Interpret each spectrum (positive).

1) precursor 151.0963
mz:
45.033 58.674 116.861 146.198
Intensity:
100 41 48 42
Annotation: The ion is C6H15O4+. Some main peaks are unassigned, so the spectrum may be mixed. Retention 1.3 min. Energy setting: 50.

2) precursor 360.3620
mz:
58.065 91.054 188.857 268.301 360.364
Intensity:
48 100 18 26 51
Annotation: Tentatively Cetalkonium, CCCCCCCCCCCCCCCC[N+](C)(C)Cc1ccccc1 or a related isomer (C25H46N, [M]+). Class: Benzene and substituted derivatives. Confidence 0.56. Retention 1.3 min. Energy setting: 50.
Ranked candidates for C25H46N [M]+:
- Cetalkonium, CCCCCCCCCCCCCCCC[N+](C)(C)Cc1ccccc1 (56%)
- none of these (44%)
Annotated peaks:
- 360.364: C25H46N+ precursor
- 91.054: C7H7+
- 58.065: C3H8N+

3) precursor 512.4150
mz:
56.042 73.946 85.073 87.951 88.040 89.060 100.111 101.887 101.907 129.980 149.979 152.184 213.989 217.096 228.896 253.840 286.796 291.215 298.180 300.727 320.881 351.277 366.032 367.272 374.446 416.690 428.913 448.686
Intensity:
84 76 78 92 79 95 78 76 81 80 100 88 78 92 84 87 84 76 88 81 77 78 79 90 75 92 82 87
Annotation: Best ion formula, uncertain: C26H58NO8+. This scan alone may not settle the call. Some main peaks are unassigned, so the spectrum may be mixed. Retention 1.3 min. Energy setting: 50.

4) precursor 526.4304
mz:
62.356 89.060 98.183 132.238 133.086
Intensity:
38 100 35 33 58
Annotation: Best ion formula, uncertain: C27H60NO8+. This scan alone may not settle the call. Confidence 0.70. Retention 1.3 min. Energy setting: 50.

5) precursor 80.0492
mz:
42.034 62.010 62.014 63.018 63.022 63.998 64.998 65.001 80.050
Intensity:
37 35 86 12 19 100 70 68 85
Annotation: Best ion formula, uncertain: C5H6N+. May be an in-source fragment. The spectrum may be mixed. Retention 1.3 min. Energy setting: 50.

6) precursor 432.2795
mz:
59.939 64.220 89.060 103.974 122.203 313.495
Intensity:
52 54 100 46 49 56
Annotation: Best ion formula, uncertain: C18H42NO10+. This scan alone may not settle the call. Some main peaks are unassigned, so the spectrum may be mixed. Retention 1.3 min. Energy setting: 50.

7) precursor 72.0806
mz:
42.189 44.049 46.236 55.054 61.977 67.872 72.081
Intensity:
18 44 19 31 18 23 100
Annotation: Likely formula C4H9N ([M+H]+, ion C4H10N+). Retention 1.3 min. Energy setting: 50.

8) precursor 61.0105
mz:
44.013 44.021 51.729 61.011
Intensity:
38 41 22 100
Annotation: Best ion formula, uncertain: C2H5S+. Another ion of the same compound would help confirm this. The spectrum may be mixed. Retention 1.3 min. Energy setting: 50.

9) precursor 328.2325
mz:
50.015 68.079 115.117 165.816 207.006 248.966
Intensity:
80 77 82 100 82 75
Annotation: The ion is C14H34NO7+. This scan alone may not settle the call. Some main peaks are unassigned, so the spectrum may be mixed. Retention 1.3 min. Energy setting: 50.

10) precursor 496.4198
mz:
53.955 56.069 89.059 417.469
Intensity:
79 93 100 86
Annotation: Best ion formula, uncertain: C26H58NO7+. This scan alone may not settle the call. Some main peaks are unassigned, so the spectrum may be mixed. Retention 1.3 min. Energy setting: 50.

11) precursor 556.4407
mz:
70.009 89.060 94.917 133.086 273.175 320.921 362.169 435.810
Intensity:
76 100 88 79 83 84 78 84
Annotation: Likely formula C28H58O9 ([M+NH4]+, ion C28H62NO9+). Some main peaks are unassigned, so the spectrum may be mixed. Retention 1.3 min. Energy setting: 50.

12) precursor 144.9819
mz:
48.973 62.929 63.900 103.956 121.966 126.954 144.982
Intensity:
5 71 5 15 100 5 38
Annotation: Likely inorganic or metal-containing ion. This scan alone may not settle the call. Confidence 0.78. Retention 1.4 min. Energy setting: 50.

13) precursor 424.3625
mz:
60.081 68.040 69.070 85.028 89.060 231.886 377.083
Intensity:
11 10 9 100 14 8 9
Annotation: [M+NH4]+ of C22H46O6; probably Laureth-5, CCCCCCCCCCCCOCCOCCOCCOCCOCCO or a near isomer. This scan alone may not settle the call. Confidence 0.77. The spectrum may be mixed. Retention 1.4 min. Energy setting: 50.
Ranked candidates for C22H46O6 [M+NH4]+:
- Laureth-5, CCCCCCCCCCCCOCCOCCOCCOCCOCCO (30%)
- none of these (70%)
Annotated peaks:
- 85.028: C4H5O2+
- 69.070: C5H9+

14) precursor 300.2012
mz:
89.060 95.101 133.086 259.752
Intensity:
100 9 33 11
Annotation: Tentatively Hexaethylene glycol, OCCOCCOCCOCCOCCOCCO or a related isomer (C12H26O7, [M+NH4]+). Confidence 0.63. Retention 1.4 min. Energy setting: 50.
Ranked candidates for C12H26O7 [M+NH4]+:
- Hexaethylene glycol, OCCOCCOCCOCCOCCOCCO (49%)
- none of these (51%)
Annotated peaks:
- 133.086: C6H13O3+
- 89.060: C4H9O2+

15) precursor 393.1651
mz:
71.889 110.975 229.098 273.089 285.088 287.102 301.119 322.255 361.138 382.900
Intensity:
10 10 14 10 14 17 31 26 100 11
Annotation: Best ion formula, uncertain: C19H25N2O7+. Confidence 0.50. Retention 1.4 min. Energy setting: 50.
Annotated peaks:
- 361.138: C18H21N2O6+ loss of CH4O
- 287.102: C15H15N2O4+
- 229.098: C13H13N2O2+

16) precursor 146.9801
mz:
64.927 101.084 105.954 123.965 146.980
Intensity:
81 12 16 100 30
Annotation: Likely inorganic or metal-containing ion. Confidence 0.80. Retention 1.4 min. Energy setting: 50.

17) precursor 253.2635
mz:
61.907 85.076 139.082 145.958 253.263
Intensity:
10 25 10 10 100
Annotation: Best ion formula, uncertain: C16H33N2+. Retention 1.4 min. Energy setting: 50.

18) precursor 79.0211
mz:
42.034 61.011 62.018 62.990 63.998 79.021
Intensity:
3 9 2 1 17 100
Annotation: Likely Dimethyl sulfoxide, C[S+](C)[O-] (C2H6OS, [M+H]+). Confidence 0.90. Retention 1.4 min. Energy setting: 50.
Ranked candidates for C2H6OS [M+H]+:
- Dimethyl sulfoxide, C[S+](C)[O-] (90%)
- none of these (10%)
Annotated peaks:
- 79.021: C2H7OS+ precursor
- 62.990: CH3OS+ loss of CH4
- 61.011: C2H5S+ loss of H2O

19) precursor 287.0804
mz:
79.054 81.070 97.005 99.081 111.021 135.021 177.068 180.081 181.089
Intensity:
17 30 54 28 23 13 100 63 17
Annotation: Likely formula C9H20O6P2 ([M+H]+, ion C9H21O6P2+). Confidence 0.70. Retention 1.4 min. Energy setting: 50.
Ranked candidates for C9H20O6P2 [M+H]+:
- CCC1(COP(C)(=O)OC)COP(C)(=O)OC1 (38%)
- none of these (62%)
Annotated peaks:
- 177.068: C7H14O3P+
- 135.021: C4H8O3P+
- 111.021: C2H8O3P+
- 99.081: C6H11O+
- 97.005: CH6O3P+
- 81.070: C6H9+
- 79.054: C6H7+

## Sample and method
Organism or sample type: Homo sapiens (uninfected)
Instrument: Thermo Orbitrap Exploris 240
This injection: health: uninfected; material: red blood cells; dose: 41 µM; time: 8 h; chromatography: HILIC; Atlantis Premier BEH Z-HILIC (100 x 2.1mm, 1.7um)
Study: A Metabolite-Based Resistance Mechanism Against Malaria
